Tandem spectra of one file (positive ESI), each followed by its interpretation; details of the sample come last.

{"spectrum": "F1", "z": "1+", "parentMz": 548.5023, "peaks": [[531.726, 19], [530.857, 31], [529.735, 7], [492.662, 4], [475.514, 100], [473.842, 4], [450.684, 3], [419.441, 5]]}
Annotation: Tentative composition C35H66NO3+. This scan alone may not settle the call. It comes off at 3765 s.

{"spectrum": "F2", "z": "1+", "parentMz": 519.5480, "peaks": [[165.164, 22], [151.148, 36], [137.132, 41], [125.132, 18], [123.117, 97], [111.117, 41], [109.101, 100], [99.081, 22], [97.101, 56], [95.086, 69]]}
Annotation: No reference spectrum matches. Formula candidates: C36H71O+ (87% of fragment height). The first would be C36H70O as [M+H]+. If C36H71O+: fragment formulas: 165.164 C12H21+, 151.148 C11H19+, 137.132 C10H17+, 125.132 C9H17+, 123.117 C9H15+, 111.117 C8H15+, 109.101 C8H13+, 99.081 C6H11O+, 97.101 C7H13+, 95.086 C7H11+. It comes off at 3772 s.

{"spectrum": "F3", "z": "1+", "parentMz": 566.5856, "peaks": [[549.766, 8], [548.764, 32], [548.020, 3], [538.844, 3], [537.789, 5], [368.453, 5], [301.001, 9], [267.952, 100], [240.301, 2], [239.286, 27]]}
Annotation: Tentative composition C37H76NO2+. It comes off at 3774 s.

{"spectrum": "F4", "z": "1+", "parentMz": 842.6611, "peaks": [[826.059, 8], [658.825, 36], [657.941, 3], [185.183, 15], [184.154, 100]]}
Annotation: Tentative composition C48H93NO8P+. This scan alone may not settle the call. Some main peaks are unassigned, so the spectrum may be mixed. It comes off at 3775 s.

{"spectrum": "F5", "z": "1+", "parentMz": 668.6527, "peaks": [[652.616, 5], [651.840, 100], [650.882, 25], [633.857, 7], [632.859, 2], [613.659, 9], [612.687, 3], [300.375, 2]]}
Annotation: Ion formula C42H86NO4+; adduct and structure open. This scan alone may not settle the call. Some main peaks are unassigned, so the spectrum may be mixed. It comes off at 3778 s.

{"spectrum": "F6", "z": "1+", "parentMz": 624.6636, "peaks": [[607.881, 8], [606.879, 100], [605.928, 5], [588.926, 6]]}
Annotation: Likely inorganic or metal-containing ion. This scan alone may not settle the call. It comes off at 3786 s.

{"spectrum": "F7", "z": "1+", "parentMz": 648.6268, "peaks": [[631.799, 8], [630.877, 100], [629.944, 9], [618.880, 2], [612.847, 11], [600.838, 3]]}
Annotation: Ion formula C42H82NO3+; adduct and structure open. This scan alone may not settle the call. It comes off at 3787 s.

{"spectrum": "F8", "z": "1+", "parentMz": 654.6374, "peaks": [[542.384, 17], [482.456, 33, "C30H60NO3+"], [442.425, 26, "C27H56NO3+"], [356.388, 21, "C23H50NO+"], [352.393, 19, "C24H50N+"], [282.279, 15, "C18H36NO+"], [264.268, 82, "C18H34N+"], [262.252, 17, "C18H32N+"], [127.075, 100, "C7H11O2+"], [97.065, 25, "C6H9O+"]]}
Annotation: A weak lead: Cer 41:0;O3, C41H83NO4, [M+H]+. It comes off at 3788 s.

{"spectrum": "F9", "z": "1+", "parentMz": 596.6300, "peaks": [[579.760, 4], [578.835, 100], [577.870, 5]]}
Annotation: Likely inorganic or metal-containing ion. This scan alone may not settle the call. It comes off at 3790 s.

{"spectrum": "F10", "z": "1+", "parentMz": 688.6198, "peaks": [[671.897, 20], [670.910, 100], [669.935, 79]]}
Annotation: Ion formula C42H83NNaO4+; adduct and structure open. Another ion of the same compound would help confirm this. It comes off at 3791 s.

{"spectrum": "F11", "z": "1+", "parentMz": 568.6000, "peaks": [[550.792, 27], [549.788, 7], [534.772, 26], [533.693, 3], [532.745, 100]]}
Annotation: Likely inorganic or metal-containing ion. It comes off at 3797 s.

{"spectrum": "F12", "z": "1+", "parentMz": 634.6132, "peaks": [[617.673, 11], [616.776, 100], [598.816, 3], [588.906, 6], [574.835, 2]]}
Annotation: Ion formula C41H80NO3+; adduct and structure open. This scan alone may not settle the call. It comes off at 3798 s.

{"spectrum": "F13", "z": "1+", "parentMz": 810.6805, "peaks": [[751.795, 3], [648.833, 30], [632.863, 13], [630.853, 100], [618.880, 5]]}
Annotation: Tentative composition C48H92NO8+. Some main peaks are unassigned, so the spectrum may be mixed. It comes off at 3799 s.

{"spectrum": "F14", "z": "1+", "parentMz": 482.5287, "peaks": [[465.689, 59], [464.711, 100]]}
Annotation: Likely inorganic or metal-containing ion. This scan alone may not settle the call. It comes off at 3799 s.

{"spectrum": "F15", "z": "1+", "parentMz": 612.6283, "peaks": [[612.629, 100, "C39H82NO3+ precursor"], [594.618, 6, "C39H80NO2+ (loss of H2O)"], [578.623, 10], [426.431, 31, "C27H56NO2+"], [398.400, 76, "C25H52NO2+"], [370.368, 63, "C23H48NO2+"], [352.394, 16, "C24H50N+"], [342.337, 37, "C21H44NO2+"], [324.362, 15, "C22H46N+"], [296.331, 11, "C20H42N+"]]}
Annotation: Tentative composition C39H82NO3+. It comes off at 3799 s.

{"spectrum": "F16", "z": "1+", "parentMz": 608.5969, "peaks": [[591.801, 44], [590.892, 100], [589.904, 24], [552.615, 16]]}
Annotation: Ion formula C39H78NO3+; adduct and structure open. This scan alone may not settle the call. It comes off at 3803 s.

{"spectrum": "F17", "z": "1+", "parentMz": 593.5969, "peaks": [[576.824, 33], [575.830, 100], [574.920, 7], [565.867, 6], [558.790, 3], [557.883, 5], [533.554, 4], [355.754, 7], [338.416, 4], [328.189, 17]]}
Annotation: Ion formula C38H77N2O2+; adduct and structure open. This scan alone may not settle the call. It comes off at 3806 s.

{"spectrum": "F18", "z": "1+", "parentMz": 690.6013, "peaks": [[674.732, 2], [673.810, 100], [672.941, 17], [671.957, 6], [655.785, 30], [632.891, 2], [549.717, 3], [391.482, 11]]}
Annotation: Ion formula C43H80NO5+; adduct and structure open. This scan alone may not settle the call. Some main peaks are unassigned, so the spectrum may be mixed. It comes off at 3807 s.

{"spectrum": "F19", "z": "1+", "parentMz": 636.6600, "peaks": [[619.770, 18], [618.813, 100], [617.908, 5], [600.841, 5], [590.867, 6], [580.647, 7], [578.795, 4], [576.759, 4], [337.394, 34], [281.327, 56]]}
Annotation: Tentative composition C42H86NO2+. This scan alone may not settle the call. It comes off at 3811 s.

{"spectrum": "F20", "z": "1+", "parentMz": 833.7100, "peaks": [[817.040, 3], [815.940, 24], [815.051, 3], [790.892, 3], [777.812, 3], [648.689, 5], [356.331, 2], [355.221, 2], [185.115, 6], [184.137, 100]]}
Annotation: Tentative composition C47H98N2O7P+. This scan alone may not settle the call. It comes off at 3813 s.

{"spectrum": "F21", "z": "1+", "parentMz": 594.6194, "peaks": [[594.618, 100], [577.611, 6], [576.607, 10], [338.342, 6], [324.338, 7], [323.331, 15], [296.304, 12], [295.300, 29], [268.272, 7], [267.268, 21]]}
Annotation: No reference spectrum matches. Formula candidates: C39H80NO2+ (83% of fragment height). The first would be C39H79NO2 as [M+H]+. If C39H80NO2+: fragment formulas: 576.607 C39H78NO+, 338.342 C22H44NO+, 323.331 C22H43O+, 295.300 C20H39O+, 267.268 C18H35O+. It comes off at 3816 s.

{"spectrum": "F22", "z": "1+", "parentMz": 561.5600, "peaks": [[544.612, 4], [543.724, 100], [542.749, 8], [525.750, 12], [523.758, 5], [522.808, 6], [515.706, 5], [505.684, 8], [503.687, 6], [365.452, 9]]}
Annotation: Tentative composition C38H73O2+. This scan alone may not settle the call. It comes off at 3817 s.

{"spectrum": "F23", "z": "1+", "parentMz": 529.4604, "peaks": [[259.169, 43, "C17H23O2+"], [221.117, 62, "C13H17O3+"], [203.107, 22, "C13H15O2+"], [175.112, 7, "C12H15O+"], [165.055, 100, "C9H9O3+"], [147.044, 26, "C9H7O2+"], [135.080, 2]]}
Annotation: Tentatively CCCCCCCCCCCCCCCCCCOC(=O)C=Cc1cc(C(C)(C)C)c(O)c(C(C)(C)C)c1 or a related isomer (C35H60O3, [M+H]+). It comes off at 3818 s.
Possible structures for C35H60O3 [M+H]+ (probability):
CCCCCCCCCCCCCCCCCCOC(=O)C=Cc1cc(C(C)(C)C)c(O)c(C(C)(C)C)c1 (0.70)
something else (0.30)

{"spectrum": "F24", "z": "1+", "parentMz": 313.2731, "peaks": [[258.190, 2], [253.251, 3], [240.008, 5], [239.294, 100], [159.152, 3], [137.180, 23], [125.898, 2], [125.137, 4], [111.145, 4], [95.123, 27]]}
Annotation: Tentative composition C19H37O3+. This scan alone may not settle the call. It comes off at 3820 s.

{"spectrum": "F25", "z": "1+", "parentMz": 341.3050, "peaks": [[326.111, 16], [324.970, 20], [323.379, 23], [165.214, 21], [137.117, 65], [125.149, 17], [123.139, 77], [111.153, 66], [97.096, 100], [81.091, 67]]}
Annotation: Tentative composition C21H41O3+. This scan alone may not settle the call. Some main peaks are unassigned, so the spectrum may be mixed. It comes off at 3826 s.

{"spectrum": "F26", "z": "1+", "parentMz": 339.2888, "peaks": [[339.289, 100, "C21H39O3+ precursor"], [265.252, 6, "C18H33O+ (loss of C3H6O2)"], [247.242, 5, "C18H31+ (loss of C3H8O3)"], [149.132, 7, "C11H17+"], [135.117, 12, "C10H15+"], [121.101, 11, "C9H13+"], [111.117, 5, "C8H15+"], [109.101, 9, "C8H13+"], [97.101, 10, "C7H13+"], [95.086, 14, "C7H11+"]]}
Annotation: Ion C21H39O3+, likely [M+H-H2O]+ of C21H40O4; structure open. It comes off at 3827 s.

{"spectrum": "F27", "z": "1+", "parentMz": 579.5332, "peaks": [[579.534, 100, "C37H71O4+ precursor"], [267.268, 8, "C18H35O+"], [239.237, 13, "C16H31O+"], [137.132, 9, "C10H17+"], [125.132, 4, "C9H17+"], [123.117, 17, "C9H15+"], [111.117, 9, "C8H15+"], [109.101, 29, "C8H13+"], [97.101, 20, "C7H13+"], [95.086, 42, "C7H11+"]]}
Annotation: Tentative composition C37H71O4+. It comes off at 3828 s.

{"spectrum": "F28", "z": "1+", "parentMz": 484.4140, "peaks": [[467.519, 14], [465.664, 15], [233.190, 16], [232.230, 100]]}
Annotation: Tentative composition C32H54NO2+. This scan alone may not settle the call. It comes off at 3834 s.

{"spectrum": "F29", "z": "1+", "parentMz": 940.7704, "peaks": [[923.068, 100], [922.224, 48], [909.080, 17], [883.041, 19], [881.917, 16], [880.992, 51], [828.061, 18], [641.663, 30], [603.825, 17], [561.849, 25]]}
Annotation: Tentative composition C55H107NO8P+. This scan alone may not settle the call. Some main peaks are unassigned, so the spectrum may be mixed. It comes off at 3835 s.

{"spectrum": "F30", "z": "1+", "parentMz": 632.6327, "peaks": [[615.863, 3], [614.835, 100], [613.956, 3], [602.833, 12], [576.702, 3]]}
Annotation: Ion formula C42H82NO2+; adduct and structure open. This scan alone may not settle the call. Some main peaks are unassigned, so the spectrum may be mixed. It comes off at 3841 s.

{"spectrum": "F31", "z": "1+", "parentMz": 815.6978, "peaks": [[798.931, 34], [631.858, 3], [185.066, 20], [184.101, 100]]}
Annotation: A weak lead: SM 42:1;O2, C47H95N2O6P, [M+H]+. It comes off at 3842 s.

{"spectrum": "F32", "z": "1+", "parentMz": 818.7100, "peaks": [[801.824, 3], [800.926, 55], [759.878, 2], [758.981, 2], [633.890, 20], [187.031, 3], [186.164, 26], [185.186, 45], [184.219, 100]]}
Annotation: Tentative composition C46H97N3O6P+. This scan alone may not settle the call. It comes off at 3843 s.

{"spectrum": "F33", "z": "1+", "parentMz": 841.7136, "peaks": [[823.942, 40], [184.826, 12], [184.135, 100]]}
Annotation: Tentative composition C49H98N2O6P+. This scan alone may not settle the call. Some main peaks are unassigned, so the spectrum may be mixed. It comes off at 3845 s.

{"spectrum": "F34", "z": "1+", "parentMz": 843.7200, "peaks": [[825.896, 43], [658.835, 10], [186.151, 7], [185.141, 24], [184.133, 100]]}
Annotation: A weak lead: SM 44:2;O2, C49H97N2O6P, [M+H]+. The selected precursor is its M+2 isotope peak. It comes off at 3845 s.

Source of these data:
Organism or sample type: Homo sapiens
MS platform: LTQ Orbitrap Velos
Sample metadata: material: primary human airway epithelial cells; method: lipidomics LC-MS/MS positive mode, HSS T3 column, LTQ Orbitrap Velos; time: 24 h; treatment: icMERS-CoV infection
Project: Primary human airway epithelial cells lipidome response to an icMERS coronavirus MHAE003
